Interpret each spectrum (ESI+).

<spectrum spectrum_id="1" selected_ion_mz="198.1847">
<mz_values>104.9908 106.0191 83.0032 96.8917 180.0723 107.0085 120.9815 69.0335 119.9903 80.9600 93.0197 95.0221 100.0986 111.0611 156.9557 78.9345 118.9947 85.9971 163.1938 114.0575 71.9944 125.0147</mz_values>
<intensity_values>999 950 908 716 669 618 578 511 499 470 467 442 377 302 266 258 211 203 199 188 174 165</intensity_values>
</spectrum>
Best ion formula, uncertain: C12H24NO+. A better scan would help confirm this. Some main peaks are unassigned, so the spectrum may be mixed. Observed at 5.8 min. CE 35.

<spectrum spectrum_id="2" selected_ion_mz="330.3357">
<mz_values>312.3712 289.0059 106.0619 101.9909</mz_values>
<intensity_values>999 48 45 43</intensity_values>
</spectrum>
Best ion formula, uncertain: C20H44NO2+. Some main peaks are unassigned, so the spectrum may be mixed. Observed at 6.1 min. CE 35.

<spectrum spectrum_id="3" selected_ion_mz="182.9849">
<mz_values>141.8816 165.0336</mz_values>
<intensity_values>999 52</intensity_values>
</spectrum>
Likely inorganic or metal-containing ion. A better scan would help confirm this. Observed at 6.0 min. CE 35.

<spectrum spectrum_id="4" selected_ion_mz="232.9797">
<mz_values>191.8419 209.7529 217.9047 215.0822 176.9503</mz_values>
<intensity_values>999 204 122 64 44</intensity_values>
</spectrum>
Likely inorganic or metal-containing ion. A better scan would help confirm this. Observed at 5.9 min. CE 35.

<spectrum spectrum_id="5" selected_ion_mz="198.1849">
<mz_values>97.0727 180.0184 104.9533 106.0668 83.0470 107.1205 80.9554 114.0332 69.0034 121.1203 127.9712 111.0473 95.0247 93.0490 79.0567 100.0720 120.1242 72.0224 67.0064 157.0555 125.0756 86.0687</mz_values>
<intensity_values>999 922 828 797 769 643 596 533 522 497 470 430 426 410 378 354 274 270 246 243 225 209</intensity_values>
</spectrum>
Best ion formula, uncertain: C12H24NO+. Some main peaks are unassigned, so the spectrum may be mixed. The spectrum may be mixed. Observed at 5.2 min. CE 35.

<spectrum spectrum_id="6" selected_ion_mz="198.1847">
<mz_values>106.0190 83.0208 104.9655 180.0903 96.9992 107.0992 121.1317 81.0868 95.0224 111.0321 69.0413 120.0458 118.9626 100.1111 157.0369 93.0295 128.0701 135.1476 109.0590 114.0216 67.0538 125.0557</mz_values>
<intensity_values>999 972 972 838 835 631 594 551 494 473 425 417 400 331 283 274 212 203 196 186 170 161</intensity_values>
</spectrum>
Best ion formula, uncertain: C12H24NO+. A better scan would help confirm this. Some main peaks are unassigned, so the spectrum may be mixed. Observed at 5.7 min. CE 35.

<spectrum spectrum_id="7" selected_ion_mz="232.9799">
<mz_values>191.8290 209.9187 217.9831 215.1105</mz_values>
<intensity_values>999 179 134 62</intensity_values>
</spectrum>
Likely inorganic or metal-containing ion. A better scan would help confirm this. The spectrum may be mixed. Observed at 5.4 min. CE 35.

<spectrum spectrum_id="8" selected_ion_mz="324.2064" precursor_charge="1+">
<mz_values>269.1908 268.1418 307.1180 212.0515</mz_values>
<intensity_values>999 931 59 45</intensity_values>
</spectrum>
Best ion formula, uncertain: C20H26N3O+. A better scan would help confirm this. Observed at 6.3 min. CE 35.
Assigned peaks: 269.1908 C19H25O+ loss of CHN3

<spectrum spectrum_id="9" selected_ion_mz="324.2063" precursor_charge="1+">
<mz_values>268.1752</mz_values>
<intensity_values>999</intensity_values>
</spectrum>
Best ion formula, uncertain: C20H26N3O+. A better scan would help confirm this. Some main peaks are unassigned, so the spectrum may be mixed. Observed at 6.4 min. CE 35.

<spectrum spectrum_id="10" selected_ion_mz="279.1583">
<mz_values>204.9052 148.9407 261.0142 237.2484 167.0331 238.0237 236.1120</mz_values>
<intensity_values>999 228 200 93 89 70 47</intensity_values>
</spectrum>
Best ion formula, uncertain: C16H23O4+. A better scan would help confirm this. Some main peaks are unassigned, so the spectrum may be mixed. The spectrum may be mixed. Observed at 6.3 min. CE 35.

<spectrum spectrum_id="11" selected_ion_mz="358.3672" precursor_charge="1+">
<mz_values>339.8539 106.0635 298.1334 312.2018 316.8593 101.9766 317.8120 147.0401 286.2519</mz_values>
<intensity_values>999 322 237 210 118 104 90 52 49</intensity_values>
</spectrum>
Best ion formula, uncertain: C22H48NO2+. Some main peaks are unassigned, so the spectrum may be mixed. Observed at 6.0 min. CE 35.

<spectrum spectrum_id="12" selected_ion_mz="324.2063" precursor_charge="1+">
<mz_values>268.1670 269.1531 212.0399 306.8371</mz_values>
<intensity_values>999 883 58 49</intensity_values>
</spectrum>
Best ion formula, uncertain: C20H26N3O+. A better scan would help confirm this. Observed at 6.3 min. CE 35.

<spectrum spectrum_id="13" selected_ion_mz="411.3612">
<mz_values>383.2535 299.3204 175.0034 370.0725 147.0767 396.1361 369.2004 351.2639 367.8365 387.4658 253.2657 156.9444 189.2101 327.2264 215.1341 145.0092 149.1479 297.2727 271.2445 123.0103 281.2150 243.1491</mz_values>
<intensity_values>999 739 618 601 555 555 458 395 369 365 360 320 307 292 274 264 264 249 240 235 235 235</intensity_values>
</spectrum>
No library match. No confident formula. Small ions: 147.0767 C5H11N2O3+. Observed at 6.3 min. CE 35.

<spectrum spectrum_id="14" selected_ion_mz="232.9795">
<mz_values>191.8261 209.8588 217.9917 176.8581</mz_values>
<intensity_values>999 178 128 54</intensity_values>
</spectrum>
Likely inorganic or metal-containing ion. A better scan would help confirm this. The spectrum may be mixed. Observed at 5.5 min. CE 35.

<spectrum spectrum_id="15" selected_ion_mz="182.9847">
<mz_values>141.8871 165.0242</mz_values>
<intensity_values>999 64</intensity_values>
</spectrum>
Likely inorganic or metal-containing ion. A better scan would help confirm this. The spectrum may be mixed. Observed at 5.9 min. CE 35.

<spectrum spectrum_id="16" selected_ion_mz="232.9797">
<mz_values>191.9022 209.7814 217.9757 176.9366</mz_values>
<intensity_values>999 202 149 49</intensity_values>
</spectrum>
Likely inorganic or metal-containing ion. Observed at 5.9 min. CE 35.

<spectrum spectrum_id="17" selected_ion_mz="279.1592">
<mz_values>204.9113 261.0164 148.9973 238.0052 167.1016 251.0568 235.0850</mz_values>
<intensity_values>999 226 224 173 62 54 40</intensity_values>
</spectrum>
Best ion formula, uncertain: C16H23O4+. A better scan would help confirm this. Some main peaks are unassigned, so the spectrum may be mixed. Observed at 6.3 min. CE 35.

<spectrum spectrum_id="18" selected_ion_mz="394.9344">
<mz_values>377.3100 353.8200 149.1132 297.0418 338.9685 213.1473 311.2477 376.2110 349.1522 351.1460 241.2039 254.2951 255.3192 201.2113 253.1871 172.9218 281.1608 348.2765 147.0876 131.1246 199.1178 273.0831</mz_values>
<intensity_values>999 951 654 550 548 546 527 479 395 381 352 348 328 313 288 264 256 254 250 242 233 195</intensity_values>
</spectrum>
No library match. No confident formula. The spectrum may be mixed. Observed at 5.4 min. CE 35.

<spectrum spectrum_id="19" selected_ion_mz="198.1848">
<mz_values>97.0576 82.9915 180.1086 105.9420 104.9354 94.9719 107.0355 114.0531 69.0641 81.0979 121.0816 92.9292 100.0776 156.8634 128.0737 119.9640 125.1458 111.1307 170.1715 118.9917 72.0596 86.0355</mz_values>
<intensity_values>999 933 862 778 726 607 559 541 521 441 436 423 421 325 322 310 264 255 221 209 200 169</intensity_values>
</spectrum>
Best ion formula, uncertain: C12H24NO+. Some main peaks are unassigned, so the spectrum may be mixed. Observed at 5.3 min. CE 35.

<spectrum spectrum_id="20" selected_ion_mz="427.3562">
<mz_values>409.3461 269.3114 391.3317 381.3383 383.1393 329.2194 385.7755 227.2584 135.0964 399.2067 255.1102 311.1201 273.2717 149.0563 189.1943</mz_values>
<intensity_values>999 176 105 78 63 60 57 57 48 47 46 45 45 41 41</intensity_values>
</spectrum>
Best ion formula, uncertain: C29H47O2+. Observed at 5.3 min. CE 35.
Assigned peaks: 409.3461 C29H45O+ loss of H2O

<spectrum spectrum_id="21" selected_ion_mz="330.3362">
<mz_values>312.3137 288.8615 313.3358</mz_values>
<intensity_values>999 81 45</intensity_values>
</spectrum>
Best ion formula, uncertain: C20H44NO2+. Some main peaks are unassigned, so the spectrum may be mixed. Observed at 5.7 min. CE 35.

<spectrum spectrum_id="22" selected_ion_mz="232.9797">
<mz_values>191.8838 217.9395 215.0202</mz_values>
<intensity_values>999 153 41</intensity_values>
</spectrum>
Likely inorganic or metal-containing ion. A better scan would help confirm this. Observed at 6.3 min. CE 35.

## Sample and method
MS platform: LTQ-FT (Thermo Fisher Scientific)
Run details: blank injection
Study: LC-MS analysis of parsley
Accession: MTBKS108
